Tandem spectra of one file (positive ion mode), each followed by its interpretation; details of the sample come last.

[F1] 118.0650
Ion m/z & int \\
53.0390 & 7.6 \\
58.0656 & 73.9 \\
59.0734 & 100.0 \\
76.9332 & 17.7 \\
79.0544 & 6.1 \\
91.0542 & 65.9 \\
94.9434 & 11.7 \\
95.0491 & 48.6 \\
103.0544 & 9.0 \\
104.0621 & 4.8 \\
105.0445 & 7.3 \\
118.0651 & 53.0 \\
Composition C8H8N+; not identified further. Retention time: 335 s.

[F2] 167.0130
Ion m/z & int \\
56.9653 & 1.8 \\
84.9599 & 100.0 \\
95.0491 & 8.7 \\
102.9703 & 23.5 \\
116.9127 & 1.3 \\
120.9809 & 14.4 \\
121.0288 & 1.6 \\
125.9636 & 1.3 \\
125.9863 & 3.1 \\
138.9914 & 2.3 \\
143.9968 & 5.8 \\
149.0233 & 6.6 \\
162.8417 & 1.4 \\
Likely inorganic or metal-containing ion. (p = 0.80). Retention time: 347 s.

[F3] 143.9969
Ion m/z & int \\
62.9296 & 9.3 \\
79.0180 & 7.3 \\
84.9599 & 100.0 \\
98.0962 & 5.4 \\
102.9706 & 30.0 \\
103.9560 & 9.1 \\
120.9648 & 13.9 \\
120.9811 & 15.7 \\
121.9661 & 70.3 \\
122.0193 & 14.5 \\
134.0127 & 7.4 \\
Likely inorganic or metal-containing ion. (p = 0.80). Retention time: 344 s.

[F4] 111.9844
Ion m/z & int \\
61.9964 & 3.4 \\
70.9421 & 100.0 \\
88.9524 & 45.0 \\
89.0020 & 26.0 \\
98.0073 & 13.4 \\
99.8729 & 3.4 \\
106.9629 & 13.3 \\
Likely inorganic or metal-containing ion. (p = 0.80). Retention time: 340 s.

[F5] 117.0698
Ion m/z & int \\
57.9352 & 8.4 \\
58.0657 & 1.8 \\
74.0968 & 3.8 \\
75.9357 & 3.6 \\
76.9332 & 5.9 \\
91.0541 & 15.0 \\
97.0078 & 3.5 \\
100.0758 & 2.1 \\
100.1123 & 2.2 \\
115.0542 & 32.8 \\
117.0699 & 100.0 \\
Composition C9H9+; not identified further. Retention time: 335 s.

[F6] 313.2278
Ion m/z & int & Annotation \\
86.0602 & 29.8 & C4H8NO+ \\
119.0856 & 11.0 & C9H11+ \\
204.1484 & 4.4 &  \\
248.9025 & 5.6 &  \\
313.2275 & 100.0 & C20H29N2O+ (precursor) \\
C20H29N2O+; most likely C20H28N2O as [M+H]+. No structure assigned. A better scan would help confirm this. (p = 0.71). Retention time: 345 s.
Possible structures for C20H28N2O [M+H]+ (probability): 0.35 CCCC12CN3CC(C)(CN(C1)C3c1ccc(CC)cc1)C2=O | 0.06 CCc1ccc(C2N3CC4(CC)CN2CC(CC)(C3)C4=O)cc1 | 0.59 other

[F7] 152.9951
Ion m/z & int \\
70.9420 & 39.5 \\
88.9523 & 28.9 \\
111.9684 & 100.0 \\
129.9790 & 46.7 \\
Likely inorganic or metal-containing ion. (p = 0.80). Retention time: 342 s.

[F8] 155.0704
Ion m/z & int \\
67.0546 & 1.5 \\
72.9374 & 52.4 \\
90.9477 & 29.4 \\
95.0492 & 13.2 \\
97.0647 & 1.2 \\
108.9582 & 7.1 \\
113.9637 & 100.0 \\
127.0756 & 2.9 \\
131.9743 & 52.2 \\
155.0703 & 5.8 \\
Composition C8H11O3+; not identified further. Some main peaks are unassigned, so the spectrum may be mixed. Retention time: 347 s.

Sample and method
Mass spectrometer: Q Exactive
Study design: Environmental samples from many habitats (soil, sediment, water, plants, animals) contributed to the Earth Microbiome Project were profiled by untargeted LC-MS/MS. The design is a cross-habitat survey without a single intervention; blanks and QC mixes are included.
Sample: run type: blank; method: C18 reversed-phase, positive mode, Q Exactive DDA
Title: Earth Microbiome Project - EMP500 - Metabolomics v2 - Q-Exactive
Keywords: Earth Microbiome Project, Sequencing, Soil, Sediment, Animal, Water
